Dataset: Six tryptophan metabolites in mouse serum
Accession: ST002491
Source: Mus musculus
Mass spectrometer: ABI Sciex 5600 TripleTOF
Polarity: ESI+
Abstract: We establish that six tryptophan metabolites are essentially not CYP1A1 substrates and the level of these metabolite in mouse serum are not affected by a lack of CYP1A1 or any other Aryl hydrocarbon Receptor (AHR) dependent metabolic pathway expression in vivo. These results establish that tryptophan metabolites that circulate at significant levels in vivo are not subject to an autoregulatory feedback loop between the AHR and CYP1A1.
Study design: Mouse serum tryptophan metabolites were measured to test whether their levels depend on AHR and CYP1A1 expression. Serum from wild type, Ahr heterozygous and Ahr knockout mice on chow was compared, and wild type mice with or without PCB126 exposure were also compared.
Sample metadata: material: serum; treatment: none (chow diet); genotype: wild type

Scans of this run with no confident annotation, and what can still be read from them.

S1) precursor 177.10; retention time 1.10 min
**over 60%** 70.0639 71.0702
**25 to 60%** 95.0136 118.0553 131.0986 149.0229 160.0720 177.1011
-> Likely inorganic or metal-containing ion. This scan alone may not settle the call.

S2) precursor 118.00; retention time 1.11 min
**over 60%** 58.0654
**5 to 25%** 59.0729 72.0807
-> Likely inorganic or metal-containing ion. This scan alone may not settle the call.

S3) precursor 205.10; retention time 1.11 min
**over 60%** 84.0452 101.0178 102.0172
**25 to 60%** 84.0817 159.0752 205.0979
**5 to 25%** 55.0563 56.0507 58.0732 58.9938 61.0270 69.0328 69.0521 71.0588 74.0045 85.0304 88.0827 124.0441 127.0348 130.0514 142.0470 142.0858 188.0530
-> Likely inorganic or metal-containing ion. This scan alone may not settle the call.

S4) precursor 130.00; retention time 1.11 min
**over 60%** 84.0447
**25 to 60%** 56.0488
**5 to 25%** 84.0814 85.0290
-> Likely inorganic or metal-containing ion. This scan alone may not settle the call.

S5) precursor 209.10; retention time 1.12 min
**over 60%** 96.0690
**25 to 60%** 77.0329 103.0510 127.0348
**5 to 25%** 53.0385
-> Likely inorganic or metal-containing ion. This scan alone may not settle the call.

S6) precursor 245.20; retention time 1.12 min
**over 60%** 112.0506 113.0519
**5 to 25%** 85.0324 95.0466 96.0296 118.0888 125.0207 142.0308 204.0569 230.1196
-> Likely inorganic or metal-containing ion. This scan alone may not settle the call.

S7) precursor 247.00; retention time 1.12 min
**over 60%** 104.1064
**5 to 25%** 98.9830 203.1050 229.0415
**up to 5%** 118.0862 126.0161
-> Likely inorganic or metal-containing ion. This scan alone may not settle the call.

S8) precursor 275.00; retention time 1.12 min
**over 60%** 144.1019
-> Likely inorganic or metal-containing ion. This scan alone may not settle the call.

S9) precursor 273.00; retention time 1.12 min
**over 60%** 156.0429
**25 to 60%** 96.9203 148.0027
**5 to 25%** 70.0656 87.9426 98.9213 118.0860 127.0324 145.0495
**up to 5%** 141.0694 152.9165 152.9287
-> Likely inorganic or metal-containing ion. This scan alone may not settle the call.

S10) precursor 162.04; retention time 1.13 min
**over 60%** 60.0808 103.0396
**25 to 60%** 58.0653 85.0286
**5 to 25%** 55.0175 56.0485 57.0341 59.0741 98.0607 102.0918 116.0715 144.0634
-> By mass alone: 85.0286 C4H5O2+, 58.0653 C3H8N+, 55.0175 C3H3O+. Often a marker: 85.0286 (the acylcarnitine marker); isomers are possible.

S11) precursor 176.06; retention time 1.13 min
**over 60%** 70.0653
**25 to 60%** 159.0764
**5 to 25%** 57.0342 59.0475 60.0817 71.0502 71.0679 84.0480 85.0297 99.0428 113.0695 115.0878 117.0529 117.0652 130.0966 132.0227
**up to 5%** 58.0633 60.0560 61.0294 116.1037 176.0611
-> Likely inorganic or metal-containing ion. This scan alone may not settle the call.

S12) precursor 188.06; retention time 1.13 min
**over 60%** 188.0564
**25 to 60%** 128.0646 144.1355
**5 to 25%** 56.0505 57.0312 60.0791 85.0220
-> Likely inorganic or metal-containing ion. This scan alone may not settle the call.

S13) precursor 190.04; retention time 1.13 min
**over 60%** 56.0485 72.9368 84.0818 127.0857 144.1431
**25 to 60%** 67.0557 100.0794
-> Likely inorganic or metal-containing ion. This scan alone may not settle the call.

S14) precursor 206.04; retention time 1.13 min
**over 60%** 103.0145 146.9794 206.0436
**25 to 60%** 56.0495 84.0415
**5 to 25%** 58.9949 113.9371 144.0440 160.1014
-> Likely inorganic or metal-containing ion. This scan alone may not settle the call.

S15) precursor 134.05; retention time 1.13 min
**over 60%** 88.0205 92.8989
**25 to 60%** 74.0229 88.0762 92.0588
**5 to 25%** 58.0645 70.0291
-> Likely inorganic or metal-containing ion. This scan alone may not settle the call.

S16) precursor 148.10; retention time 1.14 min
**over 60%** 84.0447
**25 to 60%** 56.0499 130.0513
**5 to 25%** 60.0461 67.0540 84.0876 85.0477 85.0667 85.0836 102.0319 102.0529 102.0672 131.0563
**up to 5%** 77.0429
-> Likely inorganic or metal-containing ion. This scan alone may not settle the call.

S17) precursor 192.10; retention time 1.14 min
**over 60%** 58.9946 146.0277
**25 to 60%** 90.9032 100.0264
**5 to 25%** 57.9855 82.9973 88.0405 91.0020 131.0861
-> Likely inorganic or metal-containing ion. This scan alone may not settle the call.

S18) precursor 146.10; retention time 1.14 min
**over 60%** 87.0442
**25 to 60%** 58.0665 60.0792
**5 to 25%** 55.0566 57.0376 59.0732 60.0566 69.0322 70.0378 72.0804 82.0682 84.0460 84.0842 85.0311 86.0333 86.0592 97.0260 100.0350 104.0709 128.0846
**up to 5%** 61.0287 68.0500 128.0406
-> Likely inorganic or metal-containing ion. This scan alone may not settle the call.

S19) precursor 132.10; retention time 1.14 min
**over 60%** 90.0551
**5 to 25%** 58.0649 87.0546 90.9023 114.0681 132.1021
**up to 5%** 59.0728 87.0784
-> By mass alone: 58.0649 C3H8N+.
